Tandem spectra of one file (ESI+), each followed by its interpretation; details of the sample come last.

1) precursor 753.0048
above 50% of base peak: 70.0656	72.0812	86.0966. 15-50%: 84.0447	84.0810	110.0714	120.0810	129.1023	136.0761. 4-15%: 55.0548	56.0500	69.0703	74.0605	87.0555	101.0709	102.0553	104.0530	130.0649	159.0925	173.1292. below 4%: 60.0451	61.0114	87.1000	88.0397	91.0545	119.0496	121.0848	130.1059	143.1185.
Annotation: Small ions: 159.0925 C10H11N2+, 136.0761 C8H10NO+, 130.0649 C9H8N+, 129.1023 C6H13N2O+, 120.0810 C8H10N+, 110.0714 C5H8N3+, 102.0553 C4H8NO2+, 101.0709 C4H9N2O+, 87.0555 C3H7N2O+, 86.0966 C5H12N+, 84.0810 C5H10N+, 84.0447 C4H6NO+, 74.0605 C3H8NO+, 72.0812 C4H10N+, 70.0656 C4H8N+, 69.0703 C5H9+, 56.0500 C3H6N+, 55.0548 C4H7+. Often a marker: 136.0761 (tyrosine immonium), 120.0810 (phenylalanine immonium), 110.0714 (histidine immonium); isomers are possible. No formula scored well. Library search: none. It comes off at 4.6 min.

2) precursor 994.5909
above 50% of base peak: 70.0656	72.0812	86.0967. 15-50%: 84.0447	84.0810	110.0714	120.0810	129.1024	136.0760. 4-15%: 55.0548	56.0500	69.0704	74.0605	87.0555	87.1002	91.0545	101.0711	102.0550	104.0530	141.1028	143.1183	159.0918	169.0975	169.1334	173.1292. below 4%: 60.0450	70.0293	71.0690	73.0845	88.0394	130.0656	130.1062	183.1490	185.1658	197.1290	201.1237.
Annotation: Small ions: 169.0975 C8H13N2O2+, 159.0918 C10H11N2+, 136.0760 C8H10NO+, 129.1024 C6H13N2O+, 120.0810 C8H10N+, 110.0714 C5H8N3+, 102.0550 C4H8NO2+, 101.0711 C4H9N2O+, 87.0555 C3H7N2O+, 86.0967 C5H12N+, 84.0810 C5H10N+, 84.0447 C4H6NO+, 74.0605 C3H8NO+, 72.0812 C4H10N+, 70.0656 C4H8N+, 69.0704 C5H9+, 56.0500 C3H6N+, 55.0548 C4H7+. Often a marker: 136.0760 (tyrosine immonium), 120.0810 (phenylalanine immonium), 110.0714 (histidine immonium); isomers are possible. No formula scored well. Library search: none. It comes off at 4.6 min.

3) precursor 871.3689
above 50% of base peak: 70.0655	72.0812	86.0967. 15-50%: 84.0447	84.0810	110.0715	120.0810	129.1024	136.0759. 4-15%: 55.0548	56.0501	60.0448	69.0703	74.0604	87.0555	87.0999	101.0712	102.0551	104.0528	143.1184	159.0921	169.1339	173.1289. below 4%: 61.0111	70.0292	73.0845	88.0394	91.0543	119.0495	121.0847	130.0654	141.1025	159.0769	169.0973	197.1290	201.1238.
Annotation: Small ions: 169.1339 C9H17N2O+, 159.0921 C10H11N2+, 136.0759 C8H10NO+, 129.1024 C6H13N2O+, 120.0810 C8H10N+, 110.0715 C5H8N3+, 102.0551 C4H8NO2+, 101.0712 C4H9N2O+, 87.0555 C3H7N2O+, 86.0967 C5H12N+, 84.0810 C5H10N+, 84.0447 C4H6NO+, 74.0604 C3H8NO+, 72.0812 C4H10N+, 70.0655 C4H8N+, 69.0703 C5H9+, 56.0501 C3H6N+, 55.0548 C4H7+. Often a marker: 136.0759 (tyrosine immonium), 120.0810 (phenylalanine immonium), 110.0715 (histidine immonium); isomers are possible. No formula scored well. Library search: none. It comes off at 4.6 min.

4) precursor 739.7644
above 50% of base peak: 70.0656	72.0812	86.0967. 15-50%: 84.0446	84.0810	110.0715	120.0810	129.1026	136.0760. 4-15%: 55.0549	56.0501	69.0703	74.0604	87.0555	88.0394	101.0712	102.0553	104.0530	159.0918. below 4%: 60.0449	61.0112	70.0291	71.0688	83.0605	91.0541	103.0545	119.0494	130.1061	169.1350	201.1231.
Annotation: Small ions: 159.0918 C10H11N2+, 136.0760 C8H10NO+, 129.1026 C6H13N2O+, 120.0810 C8H10N+, 110.0715 C5H8N3+, 102.0553 C4H8NO2+, 101.0712 C4H9N2O+, 88.0394 C3H6NO2+, 87.0555 C3H7N2O+, 86.0967 C5H12N+, 84.0810 C5H10N+, 84.0446 C4H6NO+, 74.0604 C3H8NO+, 72.0812 C4H10N+, 70.0656 C4H8N+, 69.0703 C5H9+, 56.0501 C3H6N+, 55.0549 C4H7+. Often a marker: 136.0760 (tyrosine immonium), 120.0810 (phenylalanine immonium), 110.0715 (histidine immonium); isomers are possible. Tentative formulas, best first: C47H99N2O3+ (score 0.19, explains 92%). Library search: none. It comes off at 4.7 min.

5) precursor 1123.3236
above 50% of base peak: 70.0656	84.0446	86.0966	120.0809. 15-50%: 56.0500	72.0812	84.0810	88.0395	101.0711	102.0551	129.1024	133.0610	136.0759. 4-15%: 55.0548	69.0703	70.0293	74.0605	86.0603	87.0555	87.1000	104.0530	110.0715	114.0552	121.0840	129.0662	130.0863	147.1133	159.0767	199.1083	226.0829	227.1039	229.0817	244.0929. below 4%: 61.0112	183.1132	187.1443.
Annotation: Small ions: 159.0767 C6H11N2O3+, 136.0759 C8H10NO+, 129.1024 C6H13N2O+, 129.0662 C5H9N2O2+, 120.0809 C8H10N+, 114.0552 C5H8NO2+, 110.0715 C5H8N3+, 102.0551 C4H8NO2+, 101.0711 C4H9N2O+, 88.0395 C3H6NO2+, 87.0555 C3H7N2O+, 86.0966 C5H12N+, 86.0603 C4H8NO+, 84.0810 C5H10N+, 84.0446 C4H6NO+, 74.0605 C3H8NO+, 72.0812 C4H10N+, 70.0656 C4H8N+, 69.0703 C5H9+, 56.0500 C3H6N+, 55.0548 C4H7+. Often a marker: 136.0759 (tyrosine immonium), 120.0809 (phenylalanine immonium), 86.0966 (leucine or isoleucine immonium); isomers are possible. No formula scored well. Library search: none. It comes off at 4.7 min.

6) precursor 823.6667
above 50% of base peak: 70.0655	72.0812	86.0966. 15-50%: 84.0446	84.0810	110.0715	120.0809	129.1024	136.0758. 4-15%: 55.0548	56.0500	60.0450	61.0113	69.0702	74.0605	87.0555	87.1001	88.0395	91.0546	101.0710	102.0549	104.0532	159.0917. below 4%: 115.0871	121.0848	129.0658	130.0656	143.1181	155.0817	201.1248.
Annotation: Small ions: 159.0917 C10H11N2+, 136.0758 C8H10NO+, 129.1024 C6H13N2O+, 120.0809 C8H10N+, 110.0715 C5H8N3+, 102.0549 C4H8NO2+, 101.0710 C4H9N2O+, 91.0546 C7H7+, 87.0555 C3H7N2O+, 86.0966 C5H12N+, 84.0810 C5H10N+, 84.0446 C4H6NO+, 74.0605 C3H8NO+, 72.0812 C4H10N+, 70.0655 C4H8N+, 69.0702 C5H9+, 60.0450 C2H6NO+, 56.0500 C3H6N+, 55.0548 C4H7+. Often a marker: 136.0758 (tyrosine immonium), 120.0809 (phenylalanine immonium), 110.0715 (histidine immonium); isomers are possible. No formula scored well. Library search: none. It comes off at 4.8 min.

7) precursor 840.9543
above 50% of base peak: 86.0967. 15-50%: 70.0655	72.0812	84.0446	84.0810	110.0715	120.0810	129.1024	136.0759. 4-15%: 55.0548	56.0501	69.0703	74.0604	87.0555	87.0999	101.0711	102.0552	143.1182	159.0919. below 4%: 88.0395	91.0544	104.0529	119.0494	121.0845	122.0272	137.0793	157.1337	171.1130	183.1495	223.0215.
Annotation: Small ions: 143.1182 C7H15N2O+, 136.0759 C8H10NO+, 129.1024 C6H13N2O+, 120.0810 C8H10N+, 110.0715 C5H8N3+, 102.0552 C4H8NO2+, 101.0711 C4H9N2O+, 86.0967 C5H12N+, 84.0810 C5H10N+, 84.0446 C4H6NO+, 72.0812 C4H10N+, 70.0655 C4H8N+, 69.0703 C5H9+, 56.0501 C3H6N+, 55.0548 C4H7+. Often a marker: 136.0759 (tyrosine immonium), 120.0810 (phenylalanine immonium), 110.0715 (histidine immonium); isomers are possible. No formula scored well. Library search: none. It comes off at 4.9 min.

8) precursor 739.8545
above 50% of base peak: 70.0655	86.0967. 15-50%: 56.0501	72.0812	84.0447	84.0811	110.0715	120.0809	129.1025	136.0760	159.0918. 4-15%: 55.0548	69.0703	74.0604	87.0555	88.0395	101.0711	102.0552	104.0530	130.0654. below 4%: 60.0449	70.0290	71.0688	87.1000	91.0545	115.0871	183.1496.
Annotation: Small ions: 159.0918 C10H11N2+, 136.0760 C8H10NO+, 130.0654 C9H8N+, 129.1025 C6H13N2O+, 120.0809 C8H10N+, 110.0715 C5H8N3+, 102.0552 C4H8NO2+, 101.0711 C4H9N2O+, 88.0395 C3H6NO2+, 87.0555 C3H7N2O+, 86.0967 C5H12N+, 84.0811 C5H10N+, 84.0447 C4H6NO+, 74.0604 C3H8NO+, 72.0812 C4H10N+, 70.0655 C4H8N+, 69.0703 C5H9+, 56.0501 C3H6N+, 55.0548 C4H7+. Often a marker: 159.0918 (tryptophan immonium), 136.0760 (tyrosine immonium), 120.0809 (phenylalanine immonium); isomers are possible. No formula scored well. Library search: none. It comes off at 4.9 min.

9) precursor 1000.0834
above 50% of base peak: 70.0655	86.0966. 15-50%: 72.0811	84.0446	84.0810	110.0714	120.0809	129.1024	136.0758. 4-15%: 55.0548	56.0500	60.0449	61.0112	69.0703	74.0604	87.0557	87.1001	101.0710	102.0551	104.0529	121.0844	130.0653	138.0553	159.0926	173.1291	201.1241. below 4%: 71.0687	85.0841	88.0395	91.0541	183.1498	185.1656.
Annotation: Small ions: 159.0926 C10H11N2+, 136.0758 C8H10NO+, 129.1024 C6H13N2O+, 120.0809 C8H10N+, 110.0714 C5H8N3+, 102.0551 C4H8NO2+, 101.0710 C4H9N2O+, 87.0557 C3H7N2O+, 86.0966 C5H12N+, 84.0810 C5H10N+, 84.0446 C4H6NO+, 74.0604 C3H8NO+, 72.0811 C4H10N+, 70.0655 C4H8N+, 60.0449 C2H6NO+, 56.0500 C3H6N+, 55.0548 C4H7+. Often a marker: 136.0758 (tyrosine immonium), 120.0809 (phenylalanine immonium), 110.0714 (histidine immonium); isomers are possible. No formula scored well. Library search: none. It comes off at 5.0 min.

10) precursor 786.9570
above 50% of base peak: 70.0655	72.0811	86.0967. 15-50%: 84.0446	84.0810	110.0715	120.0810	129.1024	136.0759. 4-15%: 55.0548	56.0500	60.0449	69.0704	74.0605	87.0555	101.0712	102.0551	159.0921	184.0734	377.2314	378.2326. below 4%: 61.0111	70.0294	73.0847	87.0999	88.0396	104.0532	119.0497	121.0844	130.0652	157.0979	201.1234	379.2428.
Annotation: Small ions: 159.0921 C10H11N2+, 136.0759 C8H10NO+, 129.1024 C6H13N2O+, 120.0810 C8H10N+, 110.0715 C5H8N3+, 102.0551 C4H8NO2+, 101.0712 C4H9N2O+, 87.0555 C3H7N2O+, 86.0967 C5H12N+, 84.0810 C5H10N+, 84.0446 C4H6NO+, 74.0605 C3H8NO+, 72.0811 C4H10N+, 70.0655 C4H8N+, 69.0704 C5H9+, 60.0449 C2H6NO+, 56.0500 C3H6N+, 55.0548 C4H7+. Often a marker: 136.0759 (tyrosine immonium), 120.0810 (phenylalanine immonium), 110.0715 (histidine immonium); isomers are possible. No formula scored well. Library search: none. It comes off at 5.0 min.

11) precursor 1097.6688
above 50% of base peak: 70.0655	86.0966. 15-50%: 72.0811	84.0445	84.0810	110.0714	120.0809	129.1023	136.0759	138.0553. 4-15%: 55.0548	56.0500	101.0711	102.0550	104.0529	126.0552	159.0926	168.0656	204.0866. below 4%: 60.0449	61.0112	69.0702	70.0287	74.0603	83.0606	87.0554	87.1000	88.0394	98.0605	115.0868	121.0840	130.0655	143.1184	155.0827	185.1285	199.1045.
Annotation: Small ions: 159.0926 C10H11N2+, 138.0553 C7H8NO2+, 136.0759 C8H10NO+, 129.1023 C6H13N2O+, 126.0552 C6H8NO2+, 120.0809 C8H10N+, 110.0714 C5H8N3+, 102.0550 C4H8NO2+, 101.0711 C4H9N2O+, 86.0966 C5H12N+, 84.0810 C5H10N+, 84.0445 C4H6NO+, 72.0811 C4H10N+, 70.0655 C4H8N+, 56.0500 C3H6N+, 55.0548 C4H7+. Often a marker: 136.0759 (tyrosine immonium), 120.0809 (phenylalanine immonium), 110.0714 (histidine immonium); isomers are possible. No formula scored well. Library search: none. It comes off at 5.0 min.

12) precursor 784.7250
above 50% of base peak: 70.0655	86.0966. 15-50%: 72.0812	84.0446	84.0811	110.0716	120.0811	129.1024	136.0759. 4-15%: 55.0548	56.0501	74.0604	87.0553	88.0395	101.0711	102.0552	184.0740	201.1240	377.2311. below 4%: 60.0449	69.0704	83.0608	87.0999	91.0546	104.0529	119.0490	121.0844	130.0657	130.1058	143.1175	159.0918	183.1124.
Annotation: Small ions: 136.0759 C8H10NO+, 129.1024 C6H13N2O+, 120.0811 C8H10N+, 110.0716 C5H8N3+, 102.0552 C4H8NO2+, 101.0711 C4H9N2O+, 88.0395 C3H6NO2+, 87.0553 C3H7N2O+, 86.0966 C5H12N+, 84.0811 C5H10N+, 84.0446 C4H6NO+, 74.0604 C3H8NO+, 72.0812 C4H10N+, 70.0655 C4H8N+, 56.0501 C3H6N+, 55.0548 C4H7+. Often a marker: 136.0759 (tyrosine immonium), 120.0811 (phenylalanine immonium), 110.0716 (histidine immonium); isomers are possible. No formula scored well. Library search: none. It comes off at 5.0 min.

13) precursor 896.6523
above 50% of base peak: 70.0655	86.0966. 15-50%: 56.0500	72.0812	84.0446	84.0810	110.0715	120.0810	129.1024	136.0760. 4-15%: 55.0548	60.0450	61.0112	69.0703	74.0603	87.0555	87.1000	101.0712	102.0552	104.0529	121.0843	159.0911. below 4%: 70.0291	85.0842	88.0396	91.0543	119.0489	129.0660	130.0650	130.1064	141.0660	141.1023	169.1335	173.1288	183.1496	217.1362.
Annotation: Small ions: 136.0760 C8H10NO+, 129.1024 C6H13N2O+, 120.0810 C8H10N+, 110.0715 C5H8N3+, 102.0552 C4H8NO2+, 101.0712 C4H9N2O+, 87.0555 C3H7N2O+, 86.0966 C5H12N+, 84.0810 C5H10N+, 84.0446 C4H6NO+, 74.0603 C3H8NO+, 72.0812 C4H10N+, 70.0655 C4H8N+, 69.0703 C5H9+, 60.0450 C2H6NO+, 56.0500 C3H6N+, 55.0548 C4H7+. Often a marker: 136.0760 (tyrosine immonium), 120.0810 (phenylalanine immonium), 110.0715 (histidine immonium); isomers are possible. No formula scored well. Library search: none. It comes off at 5.1 min.

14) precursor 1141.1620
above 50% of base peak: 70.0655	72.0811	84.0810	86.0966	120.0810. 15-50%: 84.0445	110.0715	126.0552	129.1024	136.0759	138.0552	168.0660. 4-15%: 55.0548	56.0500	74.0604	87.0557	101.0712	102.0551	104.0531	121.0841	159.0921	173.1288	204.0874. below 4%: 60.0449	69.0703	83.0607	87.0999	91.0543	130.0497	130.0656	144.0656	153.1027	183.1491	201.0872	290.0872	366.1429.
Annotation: Small ions: 168.0660 C8H10NO3+, 159.0921 C10H11N2+, 138.0552 C7H8NO2+, 136.0759 C8H10NO+, 129.1024 C6H13N2O+, 126.0552 C6H8NO2+, 120.0810 C8H10N+, 110.0715 C5H8N3+, 102.0551 C4H8NO2+, 101.0712 C4H9N2O+, 86.0966 C5H12N+, 84.0810 C5H10N+, 84.0445 C4H6NO+, 74.0604 C3H8NO+, 72.0811 C4H10N+, 70.0655 C4H8N+, 56.0500 C3H6N+, 55.0548 C4H7+. Often a marker: 136.0759 (tyrosine immonium), 120.0810 (phenylalanine immonium), 110.0715 (histidine immonium); isomers are possible. No formula scored well. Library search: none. It comes off at 5.1 min.

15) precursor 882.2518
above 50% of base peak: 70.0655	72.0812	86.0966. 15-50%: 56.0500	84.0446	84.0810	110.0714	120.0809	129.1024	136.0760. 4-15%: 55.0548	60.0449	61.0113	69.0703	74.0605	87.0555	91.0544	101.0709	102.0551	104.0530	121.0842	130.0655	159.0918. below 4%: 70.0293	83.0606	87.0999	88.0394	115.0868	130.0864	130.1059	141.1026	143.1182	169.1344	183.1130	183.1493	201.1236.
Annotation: Small ions: 159.0918 C10H11N2+, 136.0760 C8H10NO+, 129.1024 C6H13N2O+, 120.0809 C8H10N+, 110.0714 C5H8N3+, 102.0551 C4H8NO2+, 101.0709 C4H9N2O+, 91.0544 C7H7+, 87.0555 C3H7N2O+, 86.0966 C5H12N+, 84.0810 C5H10N+, 84.0446 C4H6NO+, 74.0605 C3H8NO+, 72.0812 C4H10N+, 70.0655 C4H8N+, 69.0703 C5H9+, 56.0500 C3H6N+, 55.0548 C4H7+. Often a marker: 136.0760 (tyrosine immonium), 120.0809 (phenylalanine immonium), 110.0714 (histidine immonium); isomers are possible. No formula scored well. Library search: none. It comes off at 5.1 min.

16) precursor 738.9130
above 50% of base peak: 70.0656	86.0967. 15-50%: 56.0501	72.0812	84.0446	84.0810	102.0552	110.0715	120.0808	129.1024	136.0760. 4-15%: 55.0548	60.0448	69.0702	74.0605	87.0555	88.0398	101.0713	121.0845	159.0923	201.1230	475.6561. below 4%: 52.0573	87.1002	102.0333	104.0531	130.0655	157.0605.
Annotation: Small ions: 159.0923 C10H11N2+, 136.0760 C8H10NO+, 129.1024 C6H13N2O+, 120.0808 C8H10N+, 110.0715 C5H8N3+, 102.0552 C4H8NO2+, 101.0713 C4H9N2O+, 88.0398 C3H6NO2+, 87.0555 C3H7N2O+, 86.0967 C5H12N+, 84.0810 C5H10N+, 84.0446 C4H6NO+, 74.0605 C3H8NO+, 72.0812 C4H10N+, 70.0656 C4H8N+, 69.0702 C5H9+, 56.0501 C3H6N+, 55.0548 C4H7+. Often a marker: 136.0760 (tyrosine immonium), 120.0808 (phenylalanine immonium), 110.0715 (histidine immonium); isomers are possible. No formula scored well. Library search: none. It comes off at 5.1 min.
